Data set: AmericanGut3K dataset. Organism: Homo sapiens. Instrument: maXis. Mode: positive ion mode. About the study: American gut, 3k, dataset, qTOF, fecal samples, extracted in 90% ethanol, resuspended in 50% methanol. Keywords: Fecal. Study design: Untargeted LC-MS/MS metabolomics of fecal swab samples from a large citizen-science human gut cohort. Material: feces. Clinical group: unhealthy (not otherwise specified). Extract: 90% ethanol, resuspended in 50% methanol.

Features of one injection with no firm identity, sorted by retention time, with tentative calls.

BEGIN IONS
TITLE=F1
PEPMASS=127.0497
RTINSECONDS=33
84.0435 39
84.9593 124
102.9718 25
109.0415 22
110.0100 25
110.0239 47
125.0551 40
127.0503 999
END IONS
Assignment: Composition C5H7N2O2+; not identified further. A better scan would help confirm this.

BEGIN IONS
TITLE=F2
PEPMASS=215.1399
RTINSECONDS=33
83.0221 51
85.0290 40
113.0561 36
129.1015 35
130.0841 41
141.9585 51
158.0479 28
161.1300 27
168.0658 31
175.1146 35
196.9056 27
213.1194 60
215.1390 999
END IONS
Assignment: Tentative composition C10H19N2O3+. A better scan would help confirm this.

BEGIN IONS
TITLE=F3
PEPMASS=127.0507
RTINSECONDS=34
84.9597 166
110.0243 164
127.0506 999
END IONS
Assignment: Tentative composition C5H7N2O2+. A better scan would help confirm this.

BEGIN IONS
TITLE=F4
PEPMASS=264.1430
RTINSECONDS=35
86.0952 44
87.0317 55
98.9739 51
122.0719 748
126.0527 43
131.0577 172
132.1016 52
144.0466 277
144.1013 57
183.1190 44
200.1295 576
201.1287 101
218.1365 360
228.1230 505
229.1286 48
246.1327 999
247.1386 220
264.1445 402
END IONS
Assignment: C11H22NO6+; most likely C11H21NO6 as [M+H]+. No structure assigned. A better scan would help confirm this.
Peaks: 122.0719 = C8H10O+•; 132.1016 = C6H14NO2+; 144.1013 = C7H14NO2+; 228.1230 = C11H18NO4+; 246.1327 = C11H20NO5+; 264.1445 = precursor
Structure candidates for C11H21NO6 [M+H]+, most likely first: CC(C)CC(NCC(=O)C(O)C(O)CO)C(=O)O, p=0.11; other, p=0.89

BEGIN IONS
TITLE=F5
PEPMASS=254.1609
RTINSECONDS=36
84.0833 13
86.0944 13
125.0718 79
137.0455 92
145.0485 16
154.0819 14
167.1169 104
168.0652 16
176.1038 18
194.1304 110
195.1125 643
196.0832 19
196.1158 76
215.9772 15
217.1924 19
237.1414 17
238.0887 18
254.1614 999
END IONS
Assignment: C11H20N5O2+; most likely C11H19N5O2 as [M+H]+. No structure assigned. A better scan would help confirm this.
Peaks: 137.0455 = C5H5N4O+; 167.1169 = C9H15N2O+; 195.1125 = C10H15N2O2+; 254.1614 = precursor
Structure candidates for C11H19N5O2 [M+H]+, most likely first: Verpacamide A, NC(N)=NCCCC1NC(=O)C2CCCN2C1=O, p=0.33; other, p=0.67

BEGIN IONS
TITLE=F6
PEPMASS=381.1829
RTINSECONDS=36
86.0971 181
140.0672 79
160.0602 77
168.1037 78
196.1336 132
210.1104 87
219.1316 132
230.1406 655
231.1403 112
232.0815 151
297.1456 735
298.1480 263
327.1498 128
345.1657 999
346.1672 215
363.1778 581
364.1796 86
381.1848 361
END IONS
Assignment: Mass differences fit 3 H2O to 327.1498. Small ions: 86.0971 C5H12N+.

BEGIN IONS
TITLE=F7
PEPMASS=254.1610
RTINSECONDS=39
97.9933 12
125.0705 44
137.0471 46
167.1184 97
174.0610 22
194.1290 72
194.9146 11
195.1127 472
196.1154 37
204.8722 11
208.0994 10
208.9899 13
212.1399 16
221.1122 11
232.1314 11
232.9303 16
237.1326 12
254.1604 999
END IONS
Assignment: Tentatively Verpacamide A, NC(N)=NCCCC1NC(=O)C2CCCN2C1=O or a related isomer (C11H19N5O2, [M+H]+). Likely class: Carboxylic acids and derivatives.
Peaks: 125.0705 = C6H9N2O+; 167.1184 = C9H15N2O+; 194.1290 = C10H16N3O+; 195.1127 = C10H15N2O2+; 254.1604 = precursor
Structure candidates for C11H19N5O2 [M+H]+, most likely first: Verpacamide A, NC(N)=NCCCC1NC(=O)C2CCCN2C1=O, p=0.56; other, p=0.44

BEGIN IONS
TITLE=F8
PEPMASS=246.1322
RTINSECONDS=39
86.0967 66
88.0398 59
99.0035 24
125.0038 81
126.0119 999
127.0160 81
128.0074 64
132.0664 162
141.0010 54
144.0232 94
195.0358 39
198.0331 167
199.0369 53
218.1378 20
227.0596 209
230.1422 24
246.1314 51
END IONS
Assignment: Tentative composition C11H20NO5+. A better scan would help confirm this. Much of the strong signal is not assigned to this ion.
